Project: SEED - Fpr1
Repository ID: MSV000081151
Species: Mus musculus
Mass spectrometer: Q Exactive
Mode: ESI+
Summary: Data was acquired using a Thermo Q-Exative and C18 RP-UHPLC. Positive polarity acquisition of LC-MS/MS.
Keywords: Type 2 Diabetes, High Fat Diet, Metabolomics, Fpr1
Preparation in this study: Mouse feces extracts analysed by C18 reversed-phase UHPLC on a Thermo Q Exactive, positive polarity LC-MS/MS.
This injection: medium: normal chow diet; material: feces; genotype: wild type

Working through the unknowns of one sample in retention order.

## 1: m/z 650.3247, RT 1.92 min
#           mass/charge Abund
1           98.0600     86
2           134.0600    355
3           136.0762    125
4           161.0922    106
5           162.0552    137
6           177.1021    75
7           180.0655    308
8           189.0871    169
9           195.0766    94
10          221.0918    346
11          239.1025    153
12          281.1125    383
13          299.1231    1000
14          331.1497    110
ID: By mass alone: 161.0922 C6H13N2O3+, 136.0762 C8H10NO+, 98.0600 C5H8NO+.

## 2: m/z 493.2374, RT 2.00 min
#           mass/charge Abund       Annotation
1           70.0654     443         C4H8N+
2           72.0811     202         C4H10N+
3           84.0808     222         C5H10N+
4           86.0965     115         C5H12N+
5           116.0704    77          C5H10NO2+
6           120.0807    94          C8H10N+
7           128.0705    88          C6H10NO2+
8           138.0552    77          C7H8NO2+
9           217.1182    108
10          234.0850    213         C9H13N3NaO3+
11          252.0943    81
12          380.1536    624         C14H23N5NaO6+
13          381.1562    80
14          493.2360    1000        precursor
ID: Tentative composition C20H34N6NaO7+.

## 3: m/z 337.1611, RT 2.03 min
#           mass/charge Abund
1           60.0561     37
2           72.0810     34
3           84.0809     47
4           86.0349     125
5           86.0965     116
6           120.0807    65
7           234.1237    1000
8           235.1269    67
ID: Reads as metal adduct ion.

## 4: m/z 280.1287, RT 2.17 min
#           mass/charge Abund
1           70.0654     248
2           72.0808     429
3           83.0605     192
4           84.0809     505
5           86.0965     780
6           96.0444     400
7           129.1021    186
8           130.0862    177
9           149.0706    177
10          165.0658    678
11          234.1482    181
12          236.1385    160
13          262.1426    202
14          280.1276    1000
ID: Mass differences fit CO2 to 236.1385. Ranked ion formulas (unconfirmed): C13H18N3O4+ 0.88. The first would be C13H17N3O4 as [M+H]+. Under C13H18N3O4+: fragment formulas: 236.1385 C12H18N3O2+, 165.0658 C8H9N2O2+, 149.0706 C8H9N2O+, 130.0862 C6H12NO2+, 129.1021 C6H13N2O+, 96.0444 C5H6NO+, 86.0965 C5H12N+, 84.0809 C5H10N+, 83.0605 C4H7N2+, 72.0808 C4H10N+, 70.0654 C4H8N+.

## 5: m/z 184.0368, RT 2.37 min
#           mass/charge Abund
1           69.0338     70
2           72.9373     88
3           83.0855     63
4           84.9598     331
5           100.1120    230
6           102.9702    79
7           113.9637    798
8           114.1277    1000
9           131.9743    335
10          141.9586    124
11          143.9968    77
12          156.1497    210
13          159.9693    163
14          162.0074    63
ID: By mass alone: 69.0338 C4H5O+.

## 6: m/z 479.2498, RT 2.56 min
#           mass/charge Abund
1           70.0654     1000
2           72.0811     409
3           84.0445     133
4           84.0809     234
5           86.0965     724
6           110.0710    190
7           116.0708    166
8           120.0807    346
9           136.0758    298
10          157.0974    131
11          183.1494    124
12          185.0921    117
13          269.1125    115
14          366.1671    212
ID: By mass alone: 157.0974 C7H13N2O2+, 136.0758 C8H10NO+, 120.0807 C8H10N+, 116.0708 C5H10NO2+, 110.0710 C5H8N3+, 86.0965 C5H12N+, 84.0809 C5H10N+, 84.0445 C4H6NO+, 72.0811 C4H10N+, 70.0654 C4H8N+. Ranked ion formulas (unconfirmed): C23H35N4O7+ 0.12.

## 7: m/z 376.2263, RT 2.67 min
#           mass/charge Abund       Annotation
1           70.0654     177         C4H8N+
2           72.0811     101         C4H10N+
3           84.0447     70          C4H6NO+
4           84.0809     171         C5H10N+
5           86.0965     1000        C5H12N+
6           110.0713    58          C5H8N3+
7           114.0663    70          C4H8N3O+
8           116.0706    344         C5H10NO2+
9           120.0808    356         C8H10N+
10          129.1022    51          C6H13N2O+
11          130.0863    54          C6H12NO2+
12          199.1806    226         C11H23N2O+
13          227.1746    82          C12H23N2O2+
14          233.1650    177         C14H21N2O+
ID: Tentatively Leu-Ile-Met, CCC(C)C(NC(=O)C(N)CC(C)C)C(=O)NC(CCSC)C(=O)O or a related isomer (C17H33N3O4S, [M+H]+).

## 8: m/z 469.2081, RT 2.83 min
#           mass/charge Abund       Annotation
1           70.0654     581         C4H8N+
2           72.0811     677         C4H10N+
3           74.0602     240         C3H8NO+
4           84.0810     631         C5H10N+
5           86.0965     1000        C5H12N+
6           110.0716    277         C5H8N3+
7           120.0808    454         C8H10N+
8           129.0657    332         C5H9N2O2+
9           132.0812    255         C9H10N+
10          136.0759    413         C8H10NO+
11          159.0918    387         C10H11N2+
12          187.0863    223         C11H11N2O+
13          260.1392    262         C14H18N3O2+
14          288.1348    280         C15H18N3O3+
ID: Tentatively CC(O)C(NC(=O)C(N)Cc1c[nH]c2ccccc12)C(=O)NC(Cc1ccc(O)cc1)C(=O)O or a related isomer (C24H28N4O6, [M+H]+). This scan alone may not settle the call.
Possible structures for C24H28N4O6 [M+H]+ (probability): 0.68 CC(O)C(NC(=O)C(N)Cc1c[nH]c2ccccc12)C(=O)NC(Cc1ccc(O)cc1)C(=O)O | 0.32 other

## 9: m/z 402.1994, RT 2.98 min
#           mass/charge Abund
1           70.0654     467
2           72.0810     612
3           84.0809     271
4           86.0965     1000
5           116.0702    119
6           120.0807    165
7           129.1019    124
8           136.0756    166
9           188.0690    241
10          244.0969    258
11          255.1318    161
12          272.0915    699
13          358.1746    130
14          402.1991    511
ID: By mass alone: 120.0807 C8H10N+, 116.0702 C5H10NO2+, 86.0965 C5H12N+, 84.0809 C5H10N+, 72.0810 C4H10N+, 70.0654 C4H8N+.

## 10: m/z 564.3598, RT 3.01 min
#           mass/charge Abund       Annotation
1           70.0654     479
2           72.0810     422
3           84.0809     236
4           86.0965     1000
5           89.0598     424         C4H9O2+
6           110.0713    170
7           116.0705    74
8           120.0806    339
9           121.0648    499         C8H9O+
10          123.0441    874         C7H7O2+
11          133.0859    255         C6H13O3+
12          149.0597    825         C9H9O2+
13          185.1650    118
14          187.1442    135
ID: The ion is C24H54NO13+. This scan alone may not settle the call.

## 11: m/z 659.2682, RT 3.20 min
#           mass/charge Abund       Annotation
1           70.0654     682         C4H8N+
2           72.0811     426         C4H10N+
3           84.0446     78          C4H6NO+
4           86.0965     1000        C5H12N+
5           102.0550    78          C4H8NO2+
6           110.0715    89          C5H8N3+
7           120.0805    170         C8H10N+
8           136.0755    83          C8H10NO+
9           163.0599    361
10          201.1232    80          C9H17N2O3+
11          325.1987    63
12          329.1461    269
13          335.1358    366
14          615.2785    381         C32H40N4NaO7+ (loss of CO2)
ID: C33H40N4NaO9+; most likely C33H40N4O9 as [M+Na]+. No structure assigned. Another ion of the same compound would help confirm this.

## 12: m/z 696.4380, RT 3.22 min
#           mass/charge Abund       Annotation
1           70.0654     244
2           72.0810     147
3           84.0807     84
4           86.0965     257
5           87.0441     202         C4H7O2+
6           89.0597     1000        C4H9O2+
7           110.0714    67
8           116.0704    78
9           120.0809    122
10          129.1022    120
11          133.0859    687         C6H13O3+
12          175.0967    32
13          177.1124    162         C8H17O4+
14          204.0652    39
ID: Tentative composition C30H66NO16+.

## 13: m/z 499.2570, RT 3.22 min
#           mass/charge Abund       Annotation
1           70.0655     550         C4H8N+
2           72.0810     246         C4H10N+
3           84.0808     235         C5H10N+
4           86.0965     1000        C5H12N+
5           87.0999     58
6           110.0712    158         C5H8N3+
7           116.0707    109         C5H10NO2+
8           120.0807    591         C8H10N+
9           123.0441    63          C7H7O2+
10          136.0756    213         C8H10NO+
11          140.0684    263         C5H11NNaO2+
12          386.1731    67
13          392.7485    59
14          499.2533    193         precursor
ID: C21H40N4NaO6S+; most likely C21H40N4O6S as [M+Na]+. No structure assigned. Another ion of the same compound would help confirm this.

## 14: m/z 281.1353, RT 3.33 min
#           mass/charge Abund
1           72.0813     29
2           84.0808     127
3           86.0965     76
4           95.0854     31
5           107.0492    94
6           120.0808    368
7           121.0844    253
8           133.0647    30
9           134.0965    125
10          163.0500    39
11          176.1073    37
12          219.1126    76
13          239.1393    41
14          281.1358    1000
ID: By mass alone: 120.0808 C8H10N+, 95.0854 C7H11+, 86.0965 C5H12N+, 84.0808 C5H10N+, 72.0813 C4H10N+.

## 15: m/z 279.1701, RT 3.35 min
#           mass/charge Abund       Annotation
1           70.0656     39
2           84.0808     105         C5H10N+
3           86.0967     188         C5H12N+
4           93.0698     45          C7H9+
5           120.0809    1000        C8H10N+
6           149.0235    173         C8H5O3+
7           196.0930    40
8           279.1736    59          precursor
ID: Tentatively H-Leu-Phe-OH, CC(C)CC(N)C(=O)NC(Cc1ccccc1)C(=O)O or a related isomer (C15H22N2O3, [M+H]+).
Possible structures for C15H22N2O3 [M+H]+ (probability): 0.15 H-Leu-Phe-OH, CC(C)CC(N)C(=O)NC(Cc1ccccc1)C(=O)O | 0.11 Phenylalanylisoleucine, CCC(C)C(NC(=O)C(N)Cc1ccccc1)C(=O)O | 0.08 H-Ile-Phe, CCC(C)C(N)C(=O)NC(Cc1ccccc1)C(=O)O | 0.03 H-Phe-Leu-OH, CC(C)CC(NC(=O)C(N)Cc1ccccc1)C(=O)O | 0.63 other

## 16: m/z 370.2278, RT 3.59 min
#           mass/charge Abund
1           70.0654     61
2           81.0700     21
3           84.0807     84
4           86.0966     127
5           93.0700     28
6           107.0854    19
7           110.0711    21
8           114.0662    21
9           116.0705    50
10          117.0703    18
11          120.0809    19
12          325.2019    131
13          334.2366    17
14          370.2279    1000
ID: By mass alone: 120.0809 C8H10N+, 117.0703 C9H9+, 116.0705 C5H10NO2+, 114.0662 C4H8N3O+, 110.0711 C5H8N3+, 107.0854 C8H11+, 93.0700 C7H9+, 86.0966 C5H12N+, 84.0807 C5H10N+, 81.0700 C6H9+, 70.0654 C4H8N+.

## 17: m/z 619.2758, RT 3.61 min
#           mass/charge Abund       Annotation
1           70.0655     926         C4H8N+
2           72.0812     206         C4H10N+
3           84.0809     124         C5H10N+
4           86.0965     858         C5H12N+
5           120.0808    338         C8H10N+
6           122.0597    129         C7H8NO+
7           136.0755    133         C8H10NO+
8           140.0707    1000        C7H10NO2+
9           148.0757    906         C9H10NO+
10          173.1276    129         C8H17N2O2+
11          233.1283    289         C13H17N2O2+
12          243.1712    191         C12H23N2O3+
13          287.1393    665         C16H19N2O3+
14          289.1532    512
ID: C33H39N4O8+; most likely C33H38N4O8 as [M+H]+. No structure assigned.
Possible structures for C33H38N4O8 [M+H]+ (probability): 0.19 C=CC1=C(C)C(Cc2[nH]c(C3c4[nH]c(CC5NC(=O)C(C)=C5CCO)c(C)c4C(=O)C3C(=O)O)c(CCC(=O)O)c2C)NC1=O (in silico) | 0.81 other

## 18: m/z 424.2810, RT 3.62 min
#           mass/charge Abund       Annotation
1           70.0655     194         C4H8N+
2           72.0810     135         C4H10N+
3           81.0699     103         C6H9+
4           84.0808     117         C5H10N+
5           86.0965     200         C5H12N+
6           110.0713    419         C5H8N3+
7           112.0867    122         C5H10N3+
8           114.0661    105         C4H8N3O+
9           120.0808    245         C8H10N+
10          123.0437    132         C7H7O2+
11          130.0864    300         C6H12NO2+
12          156.0767    210         C6H10N3O2+
13          378.2747    230         C21H36N3O3+ (loss of CH2O2)
14          424.2802    1000        precursor
ID: C22H38N3O5+; most likely C22H37N3O5 as [M+H]+. No structure assigned. This scan alone may not settle the call.
Possible structures for C22H37N3O5 [M+H]+ (probability): 0.11 O=C(O)CCCCCCCCCCCCCCC(=O)NC(Cc1cnc[nH]1)C(=O)O (in silico) | 0.89 other

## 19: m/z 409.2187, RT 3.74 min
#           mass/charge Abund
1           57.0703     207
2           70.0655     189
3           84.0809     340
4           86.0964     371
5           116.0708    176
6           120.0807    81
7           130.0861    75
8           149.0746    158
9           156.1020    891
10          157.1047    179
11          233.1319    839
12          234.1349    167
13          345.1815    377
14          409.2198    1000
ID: By mass alone: 156.1020 C8H14NO2+, 120.0807 C8H10N+, 116.0708 C5H10NO2+, 86.0964 C5H12N+, 84.0809 C5H10N+, 70.0655 C4H8N+, 57.0703 C4H9+.

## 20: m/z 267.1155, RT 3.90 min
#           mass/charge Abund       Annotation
1           72.0446     235         C3H6NO+
2           91.0543     660         C7H7+ benzyl/tropylium
3           95.0856     149         C7H11+
4           102.0371    123         C4H8NS+
5           109.1010    63          C8H13+
6           120.0808    260         C8H10N+
7           131.0639    127         C5H11N2S+
8           132.0477    205         C5H10NOS+ (*CCC(=O)NCCS)
9           148.0758    175         C9H10NO+ (*CNC(=O)Cc1ccccc1)
10          149.0745    484         C5H13N2OS+ (*NCCC(=O)NCCS)
11          190.0863    1000        C11H12NO2+ (*C(=O)CCNC(=O)Cc1ccccc1)
12          194.0409    320
13          203.1797    60
14          267.1165    436         precursor
ID: [M+H]+ of C13H18N2O2S, probably 3-[(2-phenylacetyl)amino]-N-(2-sulfanylethyl)propanamide, O=C(CCNC(=O)Cc1ccccc1)NCCS.
Possible structures for C13H18N2O2S [M+H]+ (probability): 0.74 3-[(2-phenylacetyl)amino]-N-(2-sulfanylethyl)propanamide, O=C(CCNC(=O)Cc1ccccc1)NCCS | 0.26 other

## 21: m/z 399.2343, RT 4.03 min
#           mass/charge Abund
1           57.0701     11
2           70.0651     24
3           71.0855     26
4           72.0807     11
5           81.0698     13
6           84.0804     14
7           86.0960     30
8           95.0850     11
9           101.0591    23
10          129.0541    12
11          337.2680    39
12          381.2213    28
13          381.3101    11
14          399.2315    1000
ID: By mass alone: 95.0850 C7H11+, 86.0960 C5H12N+, 84.0804 C5H10N+, 81.0698 C6H9+, 72.0807 C4H10N+, 71.0855 C5H11+, 70.0651 C4H8N+, 57.0701 C4H9+.

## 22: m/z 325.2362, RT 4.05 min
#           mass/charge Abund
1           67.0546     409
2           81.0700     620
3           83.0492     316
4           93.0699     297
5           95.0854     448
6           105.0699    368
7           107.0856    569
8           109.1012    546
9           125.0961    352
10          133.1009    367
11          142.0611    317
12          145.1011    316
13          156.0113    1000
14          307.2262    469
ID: Mass differences fit H2O to 307.2262. By mass alone: 142.0611 C5H8N3O2+, 133.1009 C10H13+, 125.0961 C8H13O+, 109.1012 C8H13+, 107.0856 C8H11+, 105.0699 C8H9+, 95.0854 C7H11+, 93.0699 C7H9+, 83.0492 C5H7O+, 81.0700 C6H9+, 67.0546 C5H7+.

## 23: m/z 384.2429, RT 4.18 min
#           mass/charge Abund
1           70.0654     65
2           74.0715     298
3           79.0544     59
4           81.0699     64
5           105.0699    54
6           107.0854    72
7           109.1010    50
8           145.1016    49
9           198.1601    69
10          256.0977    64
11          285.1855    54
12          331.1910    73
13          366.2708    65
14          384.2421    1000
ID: By mass alone: 145.1016 C11H13+, 109.1010 C8H13+, 107.0854 C8H11+, 105.0699 C8H9+, 81.0699 C6H9+, 79.0544 C6H7+, 74.0715 C2H8N3+, 70.0654 C4H8N+.

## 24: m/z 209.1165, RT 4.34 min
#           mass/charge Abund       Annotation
1           83.0492     380         C5H7O+
2           84.9597     1000
3           93.0699     166         C7H9+
4           102.9702    176
5           111.0440    547         C6H7O2+ (loss of C6H10O)
6           111.0804    205         C7H11O+ (loss of C5H6O2)
7           135.1168    212         C10H15+ (loss of C2H2O3)
8           143.9969    350
9           145.0284    319
10          153.1274    305         C10H17O+ (loss of C2O2)
11          163.1116    282         C11H15O+ (loss of CH2O2)
12          177.0545    518
13          191.1067    181         C12H15O2+ (loss of H2O)
14          209.1168    151         precursor
ID: The ion is C12H17O3+.

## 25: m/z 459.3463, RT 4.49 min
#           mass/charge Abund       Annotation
1           81.0699     611         C6H9+
2           95.0855     771         C7H11+
3           105.0698    517         C8H9+
4           107.0854    539         C8H11+
5           109.1012    543         C8H13+
6           119.0855    662         C9H11+
7           136.0618    1000
8           145.1013    595         C11H13+
9           147.1168    581         C11H15+
10          159.1167    677         C12H15+
11          173.1325    589         C13H17+
12          175.1483    526         C13H19+
13          187.1480    580         C14H19+
14          441.3403    575
ID: C29H47O4+; most likely C29H46O4 as [M+H]+. No structure assigned.

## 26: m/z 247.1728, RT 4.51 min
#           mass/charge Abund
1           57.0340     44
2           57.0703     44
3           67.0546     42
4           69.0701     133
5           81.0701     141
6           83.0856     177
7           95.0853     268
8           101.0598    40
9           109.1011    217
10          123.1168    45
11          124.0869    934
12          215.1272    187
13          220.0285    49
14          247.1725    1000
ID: By mass alone: 83.0856 C6H11+, 69.0701 C5H9+.

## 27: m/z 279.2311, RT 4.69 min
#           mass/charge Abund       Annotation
1           67.0546     717         C5H7+
2           81.0701     742         C6H9+
3           93.0700     205         C7H9+
4           95.0855     770         C7H11+
5           105.0702    148         C8H9+
6           109.1013    195         C8H13+
7           119.0852    161         C9H11+
8           123.1169    198         C9H15+
9           149.0233    1000
10          149.0971    134         C10H13O+
11          161.1318    136         C12H17+
12          190.0703    123
13          219.0586    184
14          234.2217    139
ID: The ion is C18H31O2+. Class: Fatty Acyls.

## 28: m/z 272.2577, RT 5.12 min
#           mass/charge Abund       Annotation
1           56.9653     52
2           86.0602     67          C4H8NO+
3           100.0757    147         C5H10NO+
4           109.1011    49          C8H13+
5           111.0440    76
6           163.1122    92
7           181.1225    99
8           191.1066    94
9           209.1173    46
10          227.1279    184
11          240.1374    48
12          254.2477    1000        C16H32NO+ (loss of H2O)
13          255.2509    106
14          272.2581    347         precursor
ID: C16H34NO2+; most likely C16H33NO2 as [M+H]+. No structure assigned. This scan alone may not settle the call.

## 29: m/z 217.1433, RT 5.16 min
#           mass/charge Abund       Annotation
1           55.0548     166         C4H7+
2           73.0286     124         C3H5O2+
3           79.0546     47          C6H7+
4           83.0856     161         C6H11+
5           87.0442     170         C4H7O2+
6           93.0700     89          C7H9+
7           97.1013     685         C7H13+
8           107.0854    274         C8H11+
9           125.0961    1000        C8H13O+ (loss of C3H8O3)
10          135.0803    242         C9H11O+ (loss of C2H10O3)
11          153.0910    149         C9H13O2+ (loss of C2H8O2)
12          158.0815    234
13          176.9718    55
14          203.1278    529         C10H19O4+ (loss of CH2)
ID: [M+H]+ of C11H20O4; best candidate, uncertain: Dimethyl azelate, COC(=O)CCCCCCCC(=O)OC.
Possible structures for C11H20O4 [M+H]+ (probability): 0.70 Dimethyl azelate, COC(=O)CCCCCCCC(=O)OC | 0.04 10-Methoxy-10-oxodecanoic acid, COC(=O)CCCCCCCCC(=O)O | 0.26 other

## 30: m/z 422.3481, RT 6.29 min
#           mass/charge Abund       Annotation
1           57.0339     270         C3H5O+
2           67.0545     281         C5H7+
3           75.0443     468         C3H7O2+
4           81.0700     570         C6H9+
5           83.0855     375         C6H11+
6           95.0855     1000        C7H11+
7           97.1012     433         C7H13+
8           109.1010    763         C8H13+
9           123.1167    296         C9H15+
10          239.2367    290
11          327.2676    293
12          355.2647    392
13          373.2723    370
14          405.3006    273
ID: C22H48NO6+; most likely C22H44O6 as [M+NH4]+. No structure assigned.

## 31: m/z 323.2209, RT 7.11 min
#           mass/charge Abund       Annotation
1           67.0546     243         C5H7+
2           81.0701     126         C6H9+
3           93.0699     331         C7H9+
4           95.0857     218         C7H11+
5           107.0856    424         C8H11+
6           109.1014    237         C8H13+
7           125.0960    131         C8H13O+
8           135.0806    237         C9H11O+
9           165.0911    1000        C10H13O2+
10          171.1015    348         C9H15O3+
11          193.1224    122         C12H17O2+
12          203.1276    121         C10H19O4+
13          245.1906    243         C17H25O+ (loss of C2H6O3)
14          291.1931    802
ID: A weak lead: FA 18:4;O2 methyl ester, C19H30O4, [M+H]+.
